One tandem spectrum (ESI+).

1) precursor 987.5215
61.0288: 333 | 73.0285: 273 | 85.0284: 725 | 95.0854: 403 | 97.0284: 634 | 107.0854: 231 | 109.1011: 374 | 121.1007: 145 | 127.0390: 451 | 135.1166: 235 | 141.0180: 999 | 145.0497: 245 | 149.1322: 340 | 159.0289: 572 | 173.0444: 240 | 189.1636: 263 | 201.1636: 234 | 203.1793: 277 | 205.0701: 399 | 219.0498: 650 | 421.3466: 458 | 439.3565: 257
Tentative composition C49H79O20+. RT 3.4 min.
Fragment ions: 61.0288 C2H5O2+ | 73.0285 C3H5O2+ | 85.0284 C4H5O2+ | 95.0854 C7H11+ | 97.0284 C5H5O2+ | 107.0854 C8H11+ | 109.1011 C8H13+ | 121.1007 C9H13+ | 127.0390 C6H7O3+ | 135.1166 C10H15+ | 141.0180 C6H5O4+ | 145.0497 C6H9O4+ | 149.1322 C11H17+ | 159.0289 C6H7O5+ | 173.0444 C7H9O5+ | 189.1636 C14H21+ | 201.1636 C15H21+ | 203.1793 C15H23+ | 205.0701 C8H13O6+ | 219.0498 C8H11O7+ | 421.3466 C30H45O+ | 439.3565 C30H47O2+

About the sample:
Species: Mus musculus
Acquired on: Q Exactive
This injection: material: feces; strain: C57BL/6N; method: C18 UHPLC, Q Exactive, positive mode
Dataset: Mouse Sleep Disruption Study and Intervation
